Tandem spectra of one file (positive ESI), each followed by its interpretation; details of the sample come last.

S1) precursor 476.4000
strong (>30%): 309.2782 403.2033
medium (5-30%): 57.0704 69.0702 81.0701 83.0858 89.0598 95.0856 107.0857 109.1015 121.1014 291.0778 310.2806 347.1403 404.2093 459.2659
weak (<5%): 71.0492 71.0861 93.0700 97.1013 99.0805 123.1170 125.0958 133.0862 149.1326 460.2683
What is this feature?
By mass alone: 121.1014 C9H13+, 109.1015 C8H13+, 107.0857 C8H11+, 95.0856 C7H11+, 89.0598 C4H9O2+, 83.0858 C6H11+, 81.0701 C6H9+, 69.0702 C5H9+, 57.0704 C4H9+. Observed at 323 s.

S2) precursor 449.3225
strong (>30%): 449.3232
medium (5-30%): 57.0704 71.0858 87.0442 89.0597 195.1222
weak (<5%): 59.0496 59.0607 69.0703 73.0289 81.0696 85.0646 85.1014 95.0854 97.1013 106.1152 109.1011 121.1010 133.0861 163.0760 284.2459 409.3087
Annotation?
Ion C25H46NaO5+, likely [M+Na]+ of C25H46O5; structure open. A better scan would help confirm this. Observed at 325 s.
Peak assignments: 57.0704 = C4H9+ | 59.0496 = C3H7O+ | 69.0703 = C5H9+ | 71.0858 = C5H11+ | 73.0289 = C3H5O2+ | 81.0696 = C6H9+ | 85.0646 = C5H9O+ | 85.1014 = C6H13+ | 87.0442 = C4H7O2+ | 95.0854 = C7H11+ | 97.1013 = C7H13+ | 109.1011 = C8H13+ | 121.1010 = C9H13+ | 163.0760 = C10H11O2+ | 195.1222 = C8H19O5+ | 449.3232 = precursor

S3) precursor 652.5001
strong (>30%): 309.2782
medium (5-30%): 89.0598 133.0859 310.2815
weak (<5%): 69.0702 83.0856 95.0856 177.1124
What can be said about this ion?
[M+NH4]+ of C34H66O10; a weak lead is CCCCCCCCC=CCCCCCCCC(=O)OCCOCCOCCOCCOCCOCCOCCOCCO or something close to it. Class: Fatty Acyls. Observed at 319 s.
Peak assignments: 309.2782 = C20H37O2+
Structure candidates for C34H66O10 [M+NH4]+, most likely first: CCCCCCCCC=CCCCCCCCC(=O)OCCOCCOCCOCCOCCOCCOCCOCCO 0.59 | something else 0.41

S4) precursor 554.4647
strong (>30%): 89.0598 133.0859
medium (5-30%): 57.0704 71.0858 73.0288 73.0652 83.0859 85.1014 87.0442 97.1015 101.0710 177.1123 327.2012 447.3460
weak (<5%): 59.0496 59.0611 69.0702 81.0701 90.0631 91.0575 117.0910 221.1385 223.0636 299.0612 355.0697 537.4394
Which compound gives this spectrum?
[M+NH4]+ of C29H60O8; a weak lead is CCCCCCCCCCCCCCCOCCOCCOCCOCCOCCOCCOCCO or something close to it. Class: Organooxygen compounds. Observed at 319 s.
Peak assignments: 57.0704 = C4H9+ | 71.0858 = C5H11+ | 73.0288 = C3H5O2+ | 73.0652 = C4H9O+ | 81.0701 = C6H9+ | 83.0859 = C6H11+ | 85.1014 = C6H13+ | 87.0442 = C4H7O2+ | 97.1015 = C7H13+ | 327.2012 = C14H31O8+
Structure candidates for C29H60O8 [M+NH4]+, most likely first: CCCCCCCCCCCCCCCOCCOCCOCCOCCOCCOCCOCCO 0.63 | something else 0.37

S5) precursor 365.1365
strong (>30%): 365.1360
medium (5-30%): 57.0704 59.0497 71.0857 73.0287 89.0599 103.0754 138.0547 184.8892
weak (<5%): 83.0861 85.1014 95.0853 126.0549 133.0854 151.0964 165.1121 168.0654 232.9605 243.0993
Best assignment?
By mass alone: 95.0853 C7H11+, 89.0599 C4H9O2+, 85.1014 C6H13+, 83.0861 C6H11+, 73.0287 C3H5O2+, 71.0857 C5H11+, 59.0497 C3H7O+, 57.0704 C4H9+. Candidate ion formulas, none certain: C17H21N2O7+, score 0.10. Observed at 322 s.

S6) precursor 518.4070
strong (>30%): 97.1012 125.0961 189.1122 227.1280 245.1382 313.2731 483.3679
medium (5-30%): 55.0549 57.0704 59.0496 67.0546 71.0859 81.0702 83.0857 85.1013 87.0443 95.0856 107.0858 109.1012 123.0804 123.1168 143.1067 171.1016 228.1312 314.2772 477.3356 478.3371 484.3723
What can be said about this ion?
Ion formula probably C28H56NO7+. Observed at 320 s.
Peak assignments: 55.0549 = C4H7+ | 57.0704 = C4H9+ | 59.0496 = C3H7O+ | 67.0546 = C5H7+ | 71.0859 = C5H11+ | 81.0702 = C6H9+ | 83.0857 = C6H11+ | 85.1013 = C6H13+ | 87.0443 = C4H7O2+ | 95.0856 = C7H11+ | 97.1012 = C7H13+ | 107.0858 = C8H11+ | 109.1012 = C8H13+ | 123.0804 = C8H11O+ | 123.1168 = C9H15+ | 125.0961 = C8H13O+ | 143.1067 = C8H15O2+ | 171.1016 = C9H15O3+ | 189.1122 = C9H17O4+ | 227.1280 = C12H19O4+ | 245.1382 = C12H21O5+ | 313.2731 = C19H37O3+ | 483.3679 = C28H51O6+

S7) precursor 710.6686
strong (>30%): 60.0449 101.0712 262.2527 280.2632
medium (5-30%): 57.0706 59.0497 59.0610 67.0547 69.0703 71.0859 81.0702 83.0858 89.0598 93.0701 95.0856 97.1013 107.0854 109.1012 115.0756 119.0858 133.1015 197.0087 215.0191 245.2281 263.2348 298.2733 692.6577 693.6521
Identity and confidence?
Ion C44H88NO5+, likely [M+H]+ of C44H87NO5; structure open. Observed at 328 s.
Peak assignments: 57.0706 = C4H9+ | 59.0497 = C3H7O+ | 60.0449 = C2H6NO+ | 67.0547 = C5H7+ | 69.0703 = C5H9+ | 71.0859 = C5H11+ | 81.0702 = C6H9+ | 83.0858 = C6H11+ | 93.0701 = C7H9+ | 95.0856 = C7H11+ | 97.1013 = C7H13+ | 107.0854 = C8H11+ | 109.1012 = C8H13+ | 115.0756 = C6H11O2+ | 119.0858 = C9H11+ | 133.1015 = C10H13+ | 245.2281 = C18H29+ | 262.2527 = C18H32N+ | 280.2632 = C18H34NO+ | 298.2733 = C18H36NO2+ | 692.6577 = C44H86NO4+

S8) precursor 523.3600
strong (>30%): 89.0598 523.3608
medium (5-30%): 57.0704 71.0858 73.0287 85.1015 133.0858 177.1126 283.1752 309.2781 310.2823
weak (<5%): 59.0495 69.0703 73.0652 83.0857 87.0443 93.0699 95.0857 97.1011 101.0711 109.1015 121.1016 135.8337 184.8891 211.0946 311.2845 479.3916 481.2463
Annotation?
Ion formula probably C28H52NaO7+. Observed at 322 s.
Peak assignments: 57.0704 = C4H9+ | 69.0703 = C5H9+ | 71.0858 = C5H11+ | 73.0287 = C3H5O2+ | 73.0652 = C4H9O+ | 85.1015 = C6H13+ | 87.0443 = C4H7O2+ | 93.0699 = C7H9+ | 95.0857 = C7H11+ | 97.1011 = C7H13+ | 211.0946 = C9H16NaO4+ | 283.1752 = C12H27O7+ | 523.3608 = precursor

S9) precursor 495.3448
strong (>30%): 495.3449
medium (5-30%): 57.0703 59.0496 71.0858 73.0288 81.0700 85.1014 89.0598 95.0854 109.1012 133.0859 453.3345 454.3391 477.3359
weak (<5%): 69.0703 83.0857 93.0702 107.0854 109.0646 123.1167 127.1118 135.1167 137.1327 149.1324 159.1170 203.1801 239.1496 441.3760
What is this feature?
Ion C30H48NaO4+, likely [M+Na]+ of C30H48O4; structure open. Observed at 329 s.
Peak assignments: 57.0703 = C4H9+ | 59.0496 = C3H7O+ | 69.0703 = C5H9+ | 71.0858 = C5H11+ | 73.0288 = C3H5O2+ | 81.0700 = C6H9+ | 83.0857 = C6H11+ | 85.1014 = C6H13+ | 93.0702 = C7H9+ | 95.0854 = C7H11+ | 107.0854 = C8H11+ | 109.0646 = C7H9O+ | 109.1012 = C8H13+ | 123.1167 = C9H15+ | 127.1118 = C8H15O+ | 135.1167 = C10H15+ | 137.1327 = C10H17+ | 149.1324 = C11H17+ | 159.1170 = C12H15+ | 203.1801 = C15H23+ | 453.3345 = C28H46NaO3+ | 454.3391 = C28H47NaO3+• | 477.3359 = C30H46NaO3+ | 495.3449 = precursor
Structure candidates for C30H48O4 [M+Na]+, most likely first: CC(=O)Oc1cccc(CC=C(C)CCCC(C)CCCC(C)CCCC(C)C)c1OC(C)=O 0.08 | CC(=O)Oc1ccc(CC=C(C)CCCC(C)CCCC(C)CCCC(C)C)cc1OC(C)=O 0.06 | CC(=O)Oc1ccc(OC(C)=O)c(CC=C(C)CCCC(C)CCCC(C)CCCC(C)C)c1 0.05 | something else 0.81

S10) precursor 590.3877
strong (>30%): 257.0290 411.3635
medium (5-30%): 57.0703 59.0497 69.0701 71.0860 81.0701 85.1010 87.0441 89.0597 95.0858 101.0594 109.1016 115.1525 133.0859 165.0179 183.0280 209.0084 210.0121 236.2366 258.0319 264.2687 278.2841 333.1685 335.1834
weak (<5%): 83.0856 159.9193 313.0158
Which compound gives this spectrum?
By mass alone: 109.1016 C8H13+, 95.0858 C7H11+, 89.0597 C4H9O2+, 87.0441 C4H7O2+, 85.1010 C6H13+, 81.0701 C6H9+, 71.0860 C5H11+, 69.0701 C5H9+, 59.0497 C3H7O+, 57.0703 C4H9+. Observed at 326 s.

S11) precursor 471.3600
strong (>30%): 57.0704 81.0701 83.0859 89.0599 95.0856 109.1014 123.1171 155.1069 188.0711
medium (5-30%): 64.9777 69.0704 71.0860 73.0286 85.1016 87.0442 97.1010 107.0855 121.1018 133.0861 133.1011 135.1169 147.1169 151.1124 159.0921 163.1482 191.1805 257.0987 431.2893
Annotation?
By mass alone: 163.1482 C12H19+, 151.1124 C10H15O+, 147.1169 C11H15+, 135.1169 C10H15+, 133.1011 C10H13+, 123.1171 C9H15+, 121.1018 C9H13+, 109.1014 C8H13+, 107.0855 C8H11+, 97.1010 C7H13+, 95.0856 C7H11+, 89.0599 C4H9O2+, 87.0442 C4H7O2+, 85.1016 C6H13+, 83.0859 C6H11+, 81.0701 C6H9+, 73.0286 C3H5O2+, 71.0860 C5H11+, 69.0704 C5H9+, 57.0704 C4H9+. Observed at 321 s.

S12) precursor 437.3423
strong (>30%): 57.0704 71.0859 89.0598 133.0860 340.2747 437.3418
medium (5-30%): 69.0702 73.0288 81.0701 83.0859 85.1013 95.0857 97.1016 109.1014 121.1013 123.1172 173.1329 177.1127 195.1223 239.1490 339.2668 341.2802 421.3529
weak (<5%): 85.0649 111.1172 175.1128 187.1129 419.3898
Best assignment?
Ion formula probably C30H45O2+. This ion alone may not settle the call. Observed at 328 s.
Peak assignments: 57.0704 = C4H9+ | 69.0702 = C5H9+ | 71.0859 = C5H11+ | 73.0288 = C3H5O2+ | 81.0701 = C6H9+ | 83.0859 = C6H11+ | 85.0649 = C5H9O+ | 85.1013 = C6H13+ | 95.0857 = C7H11+ | 97.1016 = C7H13+ | 109.1014 = C8H13+ | 111.1172 = C8H15+ | 121.1013 = C9H13+ | 123.1172 = C9H15+ | 173.1329 = C13H17+ | 175.1128 = C12H15O+ | 187.1129 = C13H15O+ | 339.2668 = C24H35O+ | 340.2747 = C24H36O+• | 437.3418 = precursor

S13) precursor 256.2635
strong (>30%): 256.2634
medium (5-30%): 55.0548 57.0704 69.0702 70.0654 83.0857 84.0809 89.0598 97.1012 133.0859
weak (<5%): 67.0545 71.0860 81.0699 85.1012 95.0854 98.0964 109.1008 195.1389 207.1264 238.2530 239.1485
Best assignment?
Ion C16H34NO+, likely [M+H]+ of C16H33NO; structure open. Observed at 327 s.
Peak assignments: 55.0548 = C4H7+ | 57.0704 = C4H9+ | 67.0545 = C5H7+ | 69.0702 = C5H9+ | 70.0654 = C4H8N+ | 71.0860 = C5H11+ | 81.0699 = C6H9+ | 83.0857 = C6H11+ | 84.0809 = C5H10N+ | 85.1012 = C6H13+ | 95.0854 = C7H11+ | 97.1012 = C7H13+ | 98.0964 = C6H12N+ | 109.1008 = C8H13+ | 238.2530 = C16H32N+ | 256.2634 = precursor

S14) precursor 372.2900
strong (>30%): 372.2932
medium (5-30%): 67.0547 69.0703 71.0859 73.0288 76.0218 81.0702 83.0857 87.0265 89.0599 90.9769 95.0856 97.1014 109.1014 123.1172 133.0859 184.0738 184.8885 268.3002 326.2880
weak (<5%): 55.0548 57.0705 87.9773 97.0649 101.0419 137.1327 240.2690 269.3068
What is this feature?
Ion formula probably C21H42NO2S+. A better scan would help confirm this. Observed at 323 s.
Peak assignments: 55.0548 = C4H7+ | 57.0705 = C4H9+ | 67.0547 = C5H7+ | 69.0703 = C5H9+ | 71.0859 = C5H11+ | 73.0288 = C3H5O2+ | 76.0218 = C2H6NS+ | 81.0702 = C6H9+ | 83.0857 = C6H11+ | 87.0265 = C4H7S+ | 95.0856 = C7H11+ | 97.0649 = C6H9O+ | 97.1014 = C7H13+ | 101.0419 = C5H9S+ | 109.1014 = C8H13+ | 123.1172 = C9H15+ | 137.1327 = C10H17+ | 240.2690 = C16H34N+ | 268.3002 = C18H38N+ | 326.2880 = C20H40NS+ | 372.2932 = precursor
Structure candidates for C21H41NO2S [M+H]+, most likely first: CCCCCCCCCCCCCCCCCC1NC(C(=O)O)CS1 (in silico) 0.13 | something else 0.87

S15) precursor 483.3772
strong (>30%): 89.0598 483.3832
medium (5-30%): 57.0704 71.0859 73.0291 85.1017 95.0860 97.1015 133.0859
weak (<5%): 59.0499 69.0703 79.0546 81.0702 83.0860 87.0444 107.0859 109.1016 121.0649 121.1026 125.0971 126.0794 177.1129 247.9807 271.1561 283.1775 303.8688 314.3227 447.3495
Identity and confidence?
Ion C30H52NaO3+, likely [M+Na]+ of C30H52O3; structure open. A better scan would help confirm this. Observed at 322 s.
Peak assignments: 57.0704 = C4H9+ | 59.0499 = C3H7O+ | 69.0703 = C5H9+ | 71.0859 = C5H11+ | 73.0291 = C3H5O2+ | 79.0546 = C6H7+ | 81.0702 = C6H9+ | 83.0860 = C6H11+ | 85.1017 = C6H13+ | 87.0444 = C4H7O2+ | 95.0860 = C7H11+ | 97.1015 = C7H13+ | 107.0859 = C8H11+ | 109.1016 = C8H13+ | 121.0649 = C8H9O+ | 125.0971 = C8H13O+ | 483.3832 = precursor

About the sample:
Sample origin: Homo sapiens
Instrument: Q Exactive
Method: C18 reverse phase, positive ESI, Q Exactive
Extract: ethanol-water (9:1)
Time: day 5
Material: feces
